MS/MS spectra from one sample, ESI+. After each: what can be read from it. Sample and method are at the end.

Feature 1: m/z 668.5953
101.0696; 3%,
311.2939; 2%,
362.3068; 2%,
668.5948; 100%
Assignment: Ion formula C42H79NNaO3+; adduct and structure open. Another ion of the same compound would help confirm this. Retention 13.1 min.
Annotated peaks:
  668.5948 = C42H79NNaO3+ precursor
  362.3068 = C23H40NO2+
  311.2939 = C20H39O2+

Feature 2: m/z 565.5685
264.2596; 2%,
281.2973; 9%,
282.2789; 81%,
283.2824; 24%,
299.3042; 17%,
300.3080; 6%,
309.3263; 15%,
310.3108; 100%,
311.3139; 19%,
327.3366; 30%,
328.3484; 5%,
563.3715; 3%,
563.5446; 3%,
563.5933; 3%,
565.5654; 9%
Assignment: Tentatively N-[2-(hexadecanoylamino)ethyl]octadecanamide, CCCCCCCCCCCCCCCCCC(=O)NCCNC(=O)CCCCCCCCCCCCCCC or a related isomer (C36H72N2O2, [M+H]+). Retention 13.1 min.
Chance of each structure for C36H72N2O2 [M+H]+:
  N-[2-(hexadecanoylamino)ethyl]octadecanamide, CCCCCCCCCCCCCCCCCC(=O)NCCNC(=O)CCCCCCCCCCCCCCC (0.64)
  other (0.36)
Annotated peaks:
  565.5654 = C36H73N2O2+ precursor
  327.3366 = C20H43N2O+
  310.3108 = C20H40NO+
  309.3263 = C20H41N2+
  282.2789 = C18H36NO+

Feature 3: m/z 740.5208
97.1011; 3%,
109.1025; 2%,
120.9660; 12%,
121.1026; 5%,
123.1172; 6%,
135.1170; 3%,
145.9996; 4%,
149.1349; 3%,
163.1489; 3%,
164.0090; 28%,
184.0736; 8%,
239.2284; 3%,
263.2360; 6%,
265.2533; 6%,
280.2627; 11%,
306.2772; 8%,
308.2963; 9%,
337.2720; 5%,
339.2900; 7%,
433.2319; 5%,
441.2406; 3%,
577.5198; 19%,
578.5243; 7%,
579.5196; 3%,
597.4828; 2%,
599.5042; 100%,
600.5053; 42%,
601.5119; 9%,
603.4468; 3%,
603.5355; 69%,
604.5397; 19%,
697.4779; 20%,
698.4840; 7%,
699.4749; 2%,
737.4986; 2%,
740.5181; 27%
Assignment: Ion formula C41H75NO8P+; adduct and structure open. This scan alone may not settle the call. Retention 13.1 min.
Annotated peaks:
  740.5181 = C41H75NO8P+ precursor
  603.5355 = C39H71O4+
  599.5042 = C39H67O4+
  577.5198 = C37H69O4+
  339.2900 = C21H39O3+
  308.2963 = C20H38NO+
  265.2533 = C18H33O+
  184.0736 = C5H15NO4P+
  123.1172 = C9H15+

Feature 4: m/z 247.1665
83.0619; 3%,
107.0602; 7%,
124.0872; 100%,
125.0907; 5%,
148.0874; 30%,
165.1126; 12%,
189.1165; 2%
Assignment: Tentative composition C12H19N6+. Retention 13.2 min.
Annotated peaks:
  148.0874 = C8H10N3+ (loss of C4H9N3)
  124.0872 = C6H10N3+
  107.0602 = C6H7N2+

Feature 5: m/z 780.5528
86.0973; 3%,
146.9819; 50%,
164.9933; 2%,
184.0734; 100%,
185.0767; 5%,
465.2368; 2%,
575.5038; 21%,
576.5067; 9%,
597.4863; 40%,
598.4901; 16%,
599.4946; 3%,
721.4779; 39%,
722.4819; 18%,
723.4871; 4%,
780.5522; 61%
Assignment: Tentative composition C42H80NNaO8P+. Class: Glycerophospholipids. Retention 13.2 min.
Annotated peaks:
  780.5522 = C42H80NNaO8P+ precursor
  721.4779 = C39H71NaO8P+ (loss of C3H9N)
  146.9819 = C2H5NaO4P+

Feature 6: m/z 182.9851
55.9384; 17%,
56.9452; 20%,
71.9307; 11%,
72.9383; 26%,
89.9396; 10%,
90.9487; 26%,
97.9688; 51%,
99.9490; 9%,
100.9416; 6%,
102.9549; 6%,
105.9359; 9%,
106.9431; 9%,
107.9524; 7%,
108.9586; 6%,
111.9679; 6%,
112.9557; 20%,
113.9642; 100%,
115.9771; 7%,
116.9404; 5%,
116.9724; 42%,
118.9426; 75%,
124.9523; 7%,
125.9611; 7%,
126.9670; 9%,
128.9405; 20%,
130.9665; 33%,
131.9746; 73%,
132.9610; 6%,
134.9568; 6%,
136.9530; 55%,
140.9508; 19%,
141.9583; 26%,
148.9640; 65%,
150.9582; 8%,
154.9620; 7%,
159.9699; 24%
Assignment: Reads as inorganic or metal-containing ion. Retention 13.3 min.

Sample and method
Source given for the study: food metagenome
Instrument: maXis
Method: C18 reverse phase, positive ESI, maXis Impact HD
Extract: ethanol-water
Material: food
Data set: GFOP - Food - Plate1-26;28
Repository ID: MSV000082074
